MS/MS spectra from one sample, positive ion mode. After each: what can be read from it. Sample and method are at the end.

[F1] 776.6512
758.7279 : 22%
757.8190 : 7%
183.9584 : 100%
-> Best ion formula, uncertain: C44H91NO7P+. A better scan would help confirm this. Some main peaks are unassigned, so the spectrum may be mixed. Retention time: 23.6 min.

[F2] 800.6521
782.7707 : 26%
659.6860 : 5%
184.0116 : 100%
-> Best ion formula, uncertain: C46H91NO7P+. A better scan would help confirm this. Retention time: 23.6 min.

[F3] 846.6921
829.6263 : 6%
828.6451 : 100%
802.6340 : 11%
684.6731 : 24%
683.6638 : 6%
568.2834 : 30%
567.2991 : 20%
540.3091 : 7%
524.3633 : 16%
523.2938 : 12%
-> Best ion formula, uncertain: C48H94NO10+. The selected precursor is its M+2 isotope peak. Retention time: 23.6 min.

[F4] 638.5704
638.5686 : 39% <C39H76NO5+ (precursor)>
620.5952 : 100%
323.3301 : 80% <C22H43O+>
311.2936 : 19% <C20H39O2+>
298.2731 : 20% <C18H36NO2+>
283.2627 : 16% <C18H35O2+>
282.2787 : 17% <C18H36NO+>
280.2623 : 25% <C18H34NO+>
267.2674 : 68% <C18H35O+>
262.2521 : 22% <C18H32N+>
-> Best ion formula, uncertain: C39H76NO5+. Retention time: 23.7 min.

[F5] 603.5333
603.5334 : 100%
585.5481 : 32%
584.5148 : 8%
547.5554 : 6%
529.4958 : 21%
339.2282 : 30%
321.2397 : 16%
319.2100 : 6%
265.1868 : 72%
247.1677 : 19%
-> The ion is C39H71O4+. A better scan would help confirm this. Retention time: 23.7 min.

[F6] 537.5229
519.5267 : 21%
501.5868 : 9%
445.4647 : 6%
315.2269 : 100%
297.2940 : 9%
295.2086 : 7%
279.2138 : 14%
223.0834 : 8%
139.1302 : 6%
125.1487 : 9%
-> Best ion formula, uncertain: C35H69O3+. A better scan would help confirm this. Some main peaks are unassigned, so the spectrum may be mixed. Retention time: 23.7 min.

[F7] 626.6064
608.5964 : 100% <C39H78NO3+>
590.5856 : 20% <C39H76NO2+>
326.3408 : 16% <C21H44NO+>
318.2992 : 23% <C18H40NO3+>
300.2887 : 52% <C18H38NO2+>
286.2731 : 5% <C17H36NO2+>
282.2783 : 53% <C18H36NO+>
268.2628 : 5% <C17H34NO+>
265.2516 : 12% <C18H33O+>
264.2678 : 35% <C18H34N+>
-> A weak lead: Cer 39:0;O3, C39H79NO4, [M+H]+. Retention time: 23.7 min.

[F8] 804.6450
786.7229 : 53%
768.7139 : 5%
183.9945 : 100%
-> Best ion formula, uncertain: C45H91NO8P+. Retention time: 23.8 min.

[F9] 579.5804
579.5875 : 9% <C37H75N2O2+ (precursor)>
327.3360 : 31% <C20H43N2O+>
324.3254 : 6% <C21H42NO+>
313.3204 : 33% <C19H41N2O+>
310.3098 : 100% <C20H40NO+>
309.3257 : 24% <C20H41N2+>
296.2939 : 97% <C19H38NO+>
295.3101 : 24% <C19H39N2+>
282.2785 : 6% <C18H36NO+>
-> Likely N-[2-(heptadecanoylamino)ethyl]octadecanamide, CCCCCCCCCCCCCCCCCC(=O)NCCNC(=O)CCCCCCCCCCCCCCCC or a close isomer (C37H74N2O2, [M+H]+). Class: Fatty Acyls. Retention time: 23.8 min.
Possible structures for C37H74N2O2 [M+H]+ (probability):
  N-[2-(heptadecanoylamino)ethyl]octadecanamide, CCCCCCCCCCCCCCCCCC(=O)NCCNC(=O)CCCCCCCCCCCCCCCC, p=0.74
  something else, p=0.26

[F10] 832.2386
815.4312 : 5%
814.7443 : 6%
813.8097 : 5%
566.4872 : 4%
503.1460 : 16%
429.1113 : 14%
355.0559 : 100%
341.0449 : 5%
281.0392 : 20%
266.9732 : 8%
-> Likely siloxane background ion. A better scan would help confirm this. Retention time: 23.8 min.

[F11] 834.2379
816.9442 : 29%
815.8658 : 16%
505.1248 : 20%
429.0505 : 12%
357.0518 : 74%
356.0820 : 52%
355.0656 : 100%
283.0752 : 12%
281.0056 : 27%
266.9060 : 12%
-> Likely siloxane background ion. A better scan would help confirm this. Retention time: 23.8 min.

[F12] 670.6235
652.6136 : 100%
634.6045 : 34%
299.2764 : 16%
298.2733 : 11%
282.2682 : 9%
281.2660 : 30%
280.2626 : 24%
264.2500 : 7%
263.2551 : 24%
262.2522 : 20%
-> The ion is C41H82NO5+. The selected precursor is its M+2 isotope peak. Retention time: 23.9 min.

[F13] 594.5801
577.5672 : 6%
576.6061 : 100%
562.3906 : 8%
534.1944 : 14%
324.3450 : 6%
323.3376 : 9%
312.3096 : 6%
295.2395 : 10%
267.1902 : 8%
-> Best ion formula, uncertain: C38H76NO3+. A better scan would help confirm this. Retention time: 23.9 min.

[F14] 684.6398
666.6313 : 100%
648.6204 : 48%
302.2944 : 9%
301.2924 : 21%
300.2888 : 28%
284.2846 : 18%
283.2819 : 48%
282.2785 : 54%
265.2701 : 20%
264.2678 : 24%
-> Best ion formula, uncertain: C42H84NO5+. The selected precursor is its M+2 isotope peak. Retention time: 24.0 min.

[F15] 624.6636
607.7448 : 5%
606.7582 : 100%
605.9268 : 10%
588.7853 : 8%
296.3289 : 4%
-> Likely inorganic or metal-containing ion. A better scan would help confirm this. Retention time: 24.0 min.

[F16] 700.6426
683.6360 : 8%
682.6326 : 49% <C42H84NO5+>
664.6227 : 38% <C42H82NO4+>
646.6126 : 22% <C42H80NO3+>
340.2835 : 7% <C20H38NO3+>
300.2890 : 39% <C18H38NO2+>
282.2785 : 100% <C18H36NO+>
265.2522 : 22% <C18H33O+>
264.2679 : 46% <C18H34N+>
252.2682 : 16% <C17H34N+>
-> Ion C42H86NO6+, likely [M+H]+ of C42H85NO6; structure open. Class: Sphingolipids. Retention time: 24.0 min.

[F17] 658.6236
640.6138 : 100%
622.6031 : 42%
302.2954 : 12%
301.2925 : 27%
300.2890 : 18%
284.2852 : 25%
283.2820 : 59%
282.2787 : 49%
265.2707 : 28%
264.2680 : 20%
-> Best ion formula, uncertain: C40H82NO5+. The selected precursor is its M+2 isotope peak. Retention time: 24.0 min.

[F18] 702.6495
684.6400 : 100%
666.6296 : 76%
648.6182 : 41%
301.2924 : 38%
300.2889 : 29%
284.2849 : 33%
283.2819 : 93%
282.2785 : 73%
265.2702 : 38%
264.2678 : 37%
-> The ion is C42H86NO6+. The selected precursor is its M+2 isotope peak. Retention time: 24.0 min.

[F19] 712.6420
712.6396 : 12% <C43H86NO6+ (precursor)>
694.6333 : 100% <C43H84NO5+>
676.6227 : 67% <C43H82NO4+>
658.6122 : 33% <C43H80NO3+>
298.2735 : 45% <C18H36NO2+>
280.2628 : 91% <C18H34NO+>
263.2365 : 23% <C18H31O+>
262.2523 : 87% <C18H32N+>
245.2260 : 18% <C18H29+>
95.0850 : 12% <C7H11+>
-> A weak lead: Cer 43:1;O5, C43H85NO6, [M+H]+. Retention time: 24.1 min.

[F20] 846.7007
829.7241 : 5%
828.7628 : 51%
814.7563 : 4%
810.8579 : 5%
684.6835 : 100% <C43H90NO4+>
-> Best ion formula, uncertain: C48H96NO10+. A better scan would help confirm this. Retention time: 24.1 min.

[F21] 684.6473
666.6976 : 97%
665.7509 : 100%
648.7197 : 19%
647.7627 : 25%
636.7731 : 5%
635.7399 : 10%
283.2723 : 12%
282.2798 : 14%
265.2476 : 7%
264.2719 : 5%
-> Best ion formula, uncertain: C42H86NO5+. Some main peaks are unassigned, so the spectrum may be mixed. Retention time: 24.1 min.

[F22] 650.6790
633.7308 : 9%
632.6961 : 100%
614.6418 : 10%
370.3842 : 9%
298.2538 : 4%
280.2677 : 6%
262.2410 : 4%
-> Best ion formula, uncertain: C43H88NO2+. A better scan would help confirm this. Retention time: 24.1 min.

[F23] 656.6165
638.6062 : 56% <C40H80NO4+>
620.5962 : 30% <C40H78NO3+>
356.3513 : 7% <C22H46NO2+>
318.2992 : 6% <C18H40NO3+>
300.2888 : 47% <C18H38NO2+>
282.2784 : 100% <C18H36NO+>
270.2788 : 4% <C17H36NO+>
265.2518 : 19% <C18H33O+>
264.2677 : 45% <C18H34N+>
252.2680 : 12% <C17H34N+>
-> A weak lead: Cer 40:0;O4, C40H81NO5, [M+H]+. Retention time: 24.1 min.

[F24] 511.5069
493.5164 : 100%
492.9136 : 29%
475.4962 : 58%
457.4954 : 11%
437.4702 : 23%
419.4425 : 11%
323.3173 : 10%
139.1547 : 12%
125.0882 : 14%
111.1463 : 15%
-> The ion is C33H67O3+. A better scan would help confirm this. Retention time: 24.2 min.

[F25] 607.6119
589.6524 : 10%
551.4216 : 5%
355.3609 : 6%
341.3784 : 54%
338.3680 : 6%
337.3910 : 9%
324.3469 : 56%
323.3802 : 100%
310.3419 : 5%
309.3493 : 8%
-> The ion is C39H79N2O2+. A better scan would help confirm this. Retention time: 24.2 min.

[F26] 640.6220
622.6116 : 100% <C40H80NO3+>
604.6017 : 22% <C40H78NO2+>
454.4608 : 5% <C29H60NO2+>
398.3984 : 5% <C25H52NO2+>
340.3566 : 18% <C22H46NO+>
318.2994 : 25% <C18H40NO3+>
300.2890 : 61% <C18H38NO2+>
282.2785 : 57% <C18H36NO+>
265.2520 : 13% <C18H33O+>
264.2679 : 37% <C18H34N+>
-> Likely the lipid Cer 40:0;O3 (C40H81NO4, [M+H]+). Retention time: 24.2 min.

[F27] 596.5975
578.5855 : 100% <C38H76NO2+>
560.5752 : 7% <C38H74NO+>
356.3881 : 6% <C23H50NO+>
328.3574 : 11% <C21H46NO+>
312.3255 : 26% <C20H42NO+>
300.3255 : 11% <C19H42NO+>
294.3148 : 9% <C20H40N+>
284.2944 : 24% <C18H38NO+>
272.2943 : 5% <C17H38NO+>
266.2838 : 8% <C18H36N+>
-> Likely the lipid Cer 38:0;O2 (C38H77NO3, [M+H]+). Retention time: 24.2 min.

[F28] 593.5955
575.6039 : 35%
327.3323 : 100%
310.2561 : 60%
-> Best ion formula, uncertain: C38H77N2O2+. Some main peaks are unassigned, so the spectrum may be mixed. Retention time: 24.2 min.

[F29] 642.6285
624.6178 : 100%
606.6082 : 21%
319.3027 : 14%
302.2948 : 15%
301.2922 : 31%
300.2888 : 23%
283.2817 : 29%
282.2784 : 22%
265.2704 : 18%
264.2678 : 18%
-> The ion is C40H82NO4+. The selected precursor is its M+2 isotope peak. Retention time: 24.2 min.

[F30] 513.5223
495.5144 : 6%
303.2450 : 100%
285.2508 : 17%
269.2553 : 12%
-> The ion is C33H69O3+. A better scan would help confirm this. Some main peaks are unassigned, so the spectrum may be mixed. Retention time: 24.3 min.

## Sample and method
Source given for the study: soil microbial community
Acquired on: LTQ Orbitrap Velos Pro
Study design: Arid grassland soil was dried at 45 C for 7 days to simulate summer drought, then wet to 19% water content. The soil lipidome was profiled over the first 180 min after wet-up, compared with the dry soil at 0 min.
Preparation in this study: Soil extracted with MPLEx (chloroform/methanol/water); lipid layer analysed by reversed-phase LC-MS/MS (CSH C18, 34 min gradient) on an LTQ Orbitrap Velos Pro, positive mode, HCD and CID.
Material: arid grassland soil
Time: 10 min after wet-up
Treatment: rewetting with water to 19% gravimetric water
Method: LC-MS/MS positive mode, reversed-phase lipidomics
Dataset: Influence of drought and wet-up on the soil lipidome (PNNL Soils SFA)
